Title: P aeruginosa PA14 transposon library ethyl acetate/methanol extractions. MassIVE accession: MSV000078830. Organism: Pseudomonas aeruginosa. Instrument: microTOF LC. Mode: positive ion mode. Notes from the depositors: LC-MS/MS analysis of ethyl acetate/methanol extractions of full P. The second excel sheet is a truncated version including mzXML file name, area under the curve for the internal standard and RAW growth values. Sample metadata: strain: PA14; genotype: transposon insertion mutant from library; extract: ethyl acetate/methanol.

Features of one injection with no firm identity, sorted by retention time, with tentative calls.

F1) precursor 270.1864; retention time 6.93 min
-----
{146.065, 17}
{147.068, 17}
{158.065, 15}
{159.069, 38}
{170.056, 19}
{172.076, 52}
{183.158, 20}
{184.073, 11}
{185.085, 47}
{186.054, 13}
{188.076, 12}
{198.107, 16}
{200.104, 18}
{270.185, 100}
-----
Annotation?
Tentative composition C18H24NO+.
Candidates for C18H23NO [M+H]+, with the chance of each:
3-methyl-2-[(Z)-oct-1-enyl]-1H-quinolin-4-one, CCCCCCC=Cc1[nH]c2ccccc2c(=O)c1C 0.05
3-methyl-2-[(E)-oct-2-enyl]-1H-quinolin-4-one, CCCCCC=CCc1[nH]c2ccccc2c(=O)c1C 0.05
something else 0.90
Annotated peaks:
172.076 = C11H10NO+ loss of C7H14
270.185 = precursor

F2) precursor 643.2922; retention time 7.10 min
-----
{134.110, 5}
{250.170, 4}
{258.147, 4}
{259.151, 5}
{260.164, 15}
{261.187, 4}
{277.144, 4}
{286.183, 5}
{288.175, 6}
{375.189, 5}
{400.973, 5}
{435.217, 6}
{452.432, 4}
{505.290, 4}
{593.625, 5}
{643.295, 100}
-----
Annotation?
Tentative composition C33H50NaO7P2+. This ion alone may not settle the call.

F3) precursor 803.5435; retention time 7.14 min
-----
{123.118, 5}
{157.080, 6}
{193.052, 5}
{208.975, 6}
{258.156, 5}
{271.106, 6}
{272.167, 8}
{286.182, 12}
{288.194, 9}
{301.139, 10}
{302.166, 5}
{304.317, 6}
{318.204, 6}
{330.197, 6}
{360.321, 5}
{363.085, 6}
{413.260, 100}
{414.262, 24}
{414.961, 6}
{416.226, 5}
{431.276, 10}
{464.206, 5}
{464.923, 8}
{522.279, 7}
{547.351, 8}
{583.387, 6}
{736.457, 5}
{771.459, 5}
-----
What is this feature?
Ion formula C48H76NaO8+; adduct and structure open. Some main peaks are unassigned, so the spectrum may be mixed.

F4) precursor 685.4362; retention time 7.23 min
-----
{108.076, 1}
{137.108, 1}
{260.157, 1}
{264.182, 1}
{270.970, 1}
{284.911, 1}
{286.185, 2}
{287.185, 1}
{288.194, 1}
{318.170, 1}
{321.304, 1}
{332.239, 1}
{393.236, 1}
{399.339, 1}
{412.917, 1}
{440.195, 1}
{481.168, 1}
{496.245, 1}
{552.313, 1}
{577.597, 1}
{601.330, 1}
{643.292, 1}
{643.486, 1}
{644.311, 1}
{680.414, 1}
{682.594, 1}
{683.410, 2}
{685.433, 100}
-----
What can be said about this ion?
Ion formula C42H63NaO4P+; adduct and structure open. This ion alone may not settle the call.

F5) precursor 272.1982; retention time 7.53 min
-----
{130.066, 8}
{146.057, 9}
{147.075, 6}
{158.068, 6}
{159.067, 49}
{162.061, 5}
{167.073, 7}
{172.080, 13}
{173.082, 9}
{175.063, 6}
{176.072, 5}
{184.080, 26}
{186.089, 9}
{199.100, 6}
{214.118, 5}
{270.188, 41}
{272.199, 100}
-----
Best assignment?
[M+H]+ of C18H25NO; probably 2-Nonylquinolin-4(1h)-One, CCCCCCCCCc1cc(=O)c2ccccc2[nH]1 or a near isomer.

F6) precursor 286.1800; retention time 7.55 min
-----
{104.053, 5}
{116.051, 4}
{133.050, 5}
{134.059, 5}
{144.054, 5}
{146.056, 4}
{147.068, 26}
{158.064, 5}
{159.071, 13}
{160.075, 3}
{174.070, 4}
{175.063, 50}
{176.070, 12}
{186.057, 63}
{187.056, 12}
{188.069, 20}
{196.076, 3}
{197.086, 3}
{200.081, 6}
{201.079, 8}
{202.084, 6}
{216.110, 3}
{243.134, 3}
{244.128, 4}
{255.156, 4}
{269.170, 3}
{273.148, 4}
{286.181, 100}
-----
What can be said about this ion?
Reads as calcium adduct ion (CaC15H29NNa+).

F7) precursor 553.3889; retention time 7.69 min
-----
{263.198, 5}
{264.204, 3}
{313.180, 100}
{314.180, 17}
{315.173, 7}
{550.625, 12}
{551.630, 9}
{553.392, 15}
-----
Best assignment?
Tentative composition C30H58NaO5S+.
Candidates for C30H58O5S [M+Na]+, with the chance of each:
Didodecyl 3,3'-sulphinylbispropionate, CCCCCCCCCCCCOC(=O)CC[S+]([O-])CCC(=O)OCCCCCCCCCCCC 0.37
something else 0.63

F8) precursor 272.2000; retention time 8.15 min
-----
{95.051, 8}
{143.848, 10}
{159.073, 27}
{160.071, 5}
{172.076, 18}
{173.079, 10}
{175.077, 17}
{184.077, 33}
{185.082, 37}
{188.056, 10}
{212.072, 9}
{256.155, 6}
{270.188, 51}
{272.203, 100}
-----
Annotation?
Tentative composition C18H26NO+. This scan alone may not settle the call.

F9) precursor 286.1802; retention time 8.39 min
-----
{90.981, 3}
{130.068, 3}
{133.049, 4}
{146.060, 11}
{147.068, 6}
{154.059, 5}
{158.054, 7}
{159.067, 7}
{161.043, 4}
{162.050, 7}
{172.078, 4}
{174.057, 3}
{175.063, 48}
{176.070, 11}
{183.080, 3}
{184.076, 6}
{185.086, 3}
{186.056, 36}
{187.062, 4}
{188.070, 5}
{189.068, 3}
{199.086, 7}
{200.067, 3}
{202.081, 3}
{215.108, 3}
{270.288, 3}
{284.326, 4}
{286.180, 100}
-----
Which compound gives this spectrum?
Ion C18H24NO2+, likely [M+H]+ of C18H23NO2; structure open.
Candidates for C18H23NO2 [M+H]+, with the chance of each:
1-hydroxy-2-(non-1-en-1-yl)quinolin-4-one, CCCCCCCC=Cc1cc(=O)c2ccccc2n1O 0.31
1-hydroxy-2-[(E)-non-2-enyl]quinolin-4-one, CCCCCCC=CCc1cc(=O)c2ccccc2n1O 0.12
3-(3-cyclohexylpropyl)-4-hydroxy-1H-quinolin-2-one, O=c1[nH]c2ccccc2c(O)c1CCCC1CCCCC1 0.06
something else 0.51
Annotated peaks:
146.060 = C9H8NO+
176.070 = C10H10NO2+
183.080 = C13H11O+
184.076 = C12H10NO+
186.056 = C11H8NO2+
188.070 = C11H10NO2+ loss of C7H14
215.108 = C14H15O2+ loss of C4H9N
286.180 = precursor
